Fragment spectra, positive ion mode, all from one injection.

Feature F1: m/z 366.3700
97.1011	3	C7H13+
109.1006	1	C8H13+
111.1169	2	C8H15+
123.1172	1	C9H15+
128.1069	1	C7H14NO+
142.1225	2	C8H16NO+
156.1381	3	C9H18NO+
170.1538	4	C10H20NO+
184.1693	6	C11H22NO+
198.1850	7	C12H24NO+
212.2006	8	C13H26NO+
226.2163	10	C14H28NO+
240.2318	11	C15H30NO+
254.2474	11	C16H32NO+
268.2632	10	C17H34NO+
282.2790	10	C18H36NO+
296.2946	9	C19H38NO+
310.3098	7	C20H40NO+
324.3255	3	C21H42NO+
338.3412	2	C22H44NO+
348.3198	1
366.3723	100	precursor
Annotation: A weak lead: FA 18:1 amide of hexylamine, C24H47NO, [M+H]+. It comes off at 1778 s.

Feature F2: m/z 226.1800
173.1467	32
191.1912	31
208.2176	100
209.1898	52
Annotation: The ion is C13H24NO2+. A better scan would help confirm this. Much of the strong signal is not assigned to this ion. It comes off at 1760 s.

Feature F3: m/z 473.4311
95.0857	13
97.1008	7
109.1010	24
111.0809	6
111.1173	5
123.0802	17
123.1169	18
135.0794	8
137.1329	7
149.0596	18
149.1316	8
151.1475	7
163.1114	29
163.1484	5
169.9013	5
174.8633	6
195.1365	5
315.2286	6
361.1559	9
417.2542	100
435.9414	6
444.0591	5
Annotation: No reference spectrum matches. No formula scored well. By mass alone: 163.1484 C12H19+, 151.1475 C11H19+, 137.1329 C10H17+, 123.1169 C9H15+, 111.1173 C8H15+, 111.0809 C7H11O+, 109.1010 C8H13+, 97.1008 C7H13+, 95.0857 C7H11+. It comes off at 1765 s.

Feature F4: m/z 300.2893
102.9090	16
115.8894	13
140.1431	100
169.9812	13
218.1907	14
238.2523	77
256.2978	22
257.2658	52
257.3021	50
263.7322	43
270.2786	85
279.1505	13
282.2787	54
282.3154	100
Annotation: Ion formula probably C18H38NO2+. It comes off at 1759 s.

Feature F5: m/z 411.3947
98.0964	2	C6H12N+
100.0757	2	C5H10NO+
123.1168	12	C9H15+
135.0803	3	C9H11O+
138.1275	14	C9H16N+
140.1069	14	C8H14NO+
140.1432	12	C9H18N+
141.1103	6
145.1335	3	C7H17N2O+
156.1382	16	C9H18NO+
169.1698	3	C10H21N2+
217.0182	1
256.2632	17	C16H34NO+
257.2582	3	C15H33N2O+
282.2788	3	C18H36NO+
298.3100	2	C19H40NO+
322.3101	6	C21H40NO+
352.3571	2	C23H46NO+
378.3730	7
383.3996	2	C24H51N2O+
396.3637	1
411.3943	100	precursor
Annotation: Ion formula probably C25H51N2O2+. It comes off at 1781 s.
Possible structures for C25H50N2O2 [M+H]+ (probability): CCCCCCCCCCCCCCCC(=O)NC1CC(C)(C)N(O)C(C)(C)C1: 15%; CCCCCCCCCCCC(=O)N(CCCC)C1CC(C)(C)N(O)C(C)(C)C1: 5%; other: 80%

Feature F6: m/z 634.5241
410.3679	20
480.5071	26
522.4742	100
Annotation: Likely inorganic or metal-containing ion. A better scan would help confirm this. It comes off at 1801 s.

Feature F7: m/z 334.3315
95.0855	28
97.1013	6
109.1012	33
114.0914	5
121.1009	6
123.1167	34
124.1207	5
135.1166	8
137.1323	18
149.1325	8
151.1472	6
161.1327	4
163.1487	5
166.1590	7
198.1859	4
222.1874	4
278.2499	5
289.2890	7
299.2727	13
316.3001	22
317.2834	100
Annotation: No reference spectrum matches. No formula scored well. By mass alone: 123.1167 C9H15+, 121.1009 C9H13+, 109.1012 C8H13+, 97.1013 C7H13+, 95.0855 C7H11+. It comes off at 1801 s.

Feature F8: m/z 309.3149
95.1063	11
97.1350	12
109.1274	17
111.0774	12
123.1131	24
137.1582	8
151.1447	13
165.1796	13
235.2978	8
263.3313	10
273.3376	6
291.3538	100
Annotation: Ion formula probably C21H41O+. A better scan would help confirm this. Much of the strong signal is not assigned to this ion. It comes off at 1784 s.

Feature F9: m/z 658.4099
133.0646	11	C9H9O+
135.0802	51	C9H11O+
189.1270	6	C13H17O+
285.1480	100	C18H21O3+
341.2105	98	C22H29O3+
Annotation: Ion C41H56NO6+, likely [M+NH4]+ of C41H52O6; structure open. It comes off at 1779 s.
Possible structures for C41H52O6 [M+NH4]+ (probability): CC(C)(C)c1ccc(OCC(O)COc2ccc(C(C)(C)c3ccc(OCC(O)COc4ccc(C(C)(C)C)cc4)cc3)cc2)cc1 (in silico): 22%; other: 78%

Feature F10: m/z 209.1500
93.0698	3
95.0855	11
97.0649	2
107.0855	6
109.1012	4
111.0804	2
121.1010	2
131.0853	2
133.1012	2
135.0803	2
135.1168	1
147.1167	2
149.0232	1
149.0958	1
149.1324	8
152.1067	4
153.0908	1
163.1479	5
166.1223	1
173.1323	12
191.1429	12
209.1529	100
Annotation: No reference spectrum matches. No formula scored well. It comes off at 1764 s.

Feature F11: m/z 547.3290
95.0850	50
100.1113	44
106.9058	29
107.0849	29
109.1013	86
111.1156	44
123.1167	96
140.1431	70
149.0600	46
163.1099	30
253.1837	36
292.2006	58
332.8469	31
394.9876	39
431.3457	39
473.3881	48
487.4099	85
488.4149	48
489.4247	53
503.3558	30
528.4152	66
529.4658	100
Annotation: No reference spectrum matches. No formula scored well. By mass alone: 140.1431 C9H18N+, 123.1167 C9H15+, 109.1013 C8H13+, 107.0849 C8H11+, 100.1113 C6H14N+, 95.0850 C7H11+. It comes off at 1806 s.

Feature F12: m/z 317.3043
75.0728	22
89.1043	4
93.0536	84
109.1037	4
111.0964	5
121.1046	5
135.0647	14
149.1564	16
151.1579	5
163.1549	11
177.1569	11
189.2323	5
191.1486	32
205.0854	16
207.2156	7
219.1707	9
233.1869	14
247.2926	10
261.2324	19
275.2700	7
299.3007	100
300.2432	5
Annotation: Ion formula probably C19H41O3+. Much of the strong signal is not assigned to this ion. It comes off at 1793 s.

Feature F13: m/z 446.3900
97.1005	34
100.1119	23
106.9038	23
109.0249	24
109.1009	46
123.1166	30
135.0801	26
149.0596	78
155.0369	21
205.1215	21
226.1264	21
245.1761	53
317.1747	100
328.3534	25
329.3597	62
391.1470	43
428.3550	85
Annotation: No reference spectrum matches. No formula scored well. By mass alone: 123.1166 C9H15+, 109.1009 C8H13+, 100.1119 C6H14N+, 97.1005 C7H13+. It comes off at 1771 s.

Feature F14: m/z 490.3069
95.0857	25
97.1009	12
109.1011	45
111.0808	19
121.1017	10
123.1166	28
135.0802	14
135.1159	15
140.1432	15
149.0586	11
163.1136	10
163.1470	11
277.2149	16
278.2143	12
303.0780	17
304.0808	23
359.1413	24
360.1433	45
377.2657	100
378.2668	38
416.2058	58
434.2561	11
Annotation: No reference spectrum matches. No formula scored well. By mass alone: 140.1432 C9H18N+, 123.1166 C9H15+, 121.1017 C9H13+, 109.1011 C8H13+, 97.1009 C7H13+, 95.0857 C7H11+. It comes off at 1807 s.

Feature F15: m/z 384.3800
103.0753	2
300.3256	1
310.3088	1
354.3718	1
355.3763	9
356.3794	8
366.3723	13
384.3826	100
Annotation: Ion formula probably C24H50NO2+. It comes off at 1786 s.

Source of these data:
Species: Homo sapiens
Instrument: LTQ Orbitrap Velos
This injection: time: 36 h; treatment: mock infection; method: lipidomics LC-MS/MS positive mode, HSS T3 column, LTQ Orbitrap Velos; material: primary human airway epithelial cells
Study: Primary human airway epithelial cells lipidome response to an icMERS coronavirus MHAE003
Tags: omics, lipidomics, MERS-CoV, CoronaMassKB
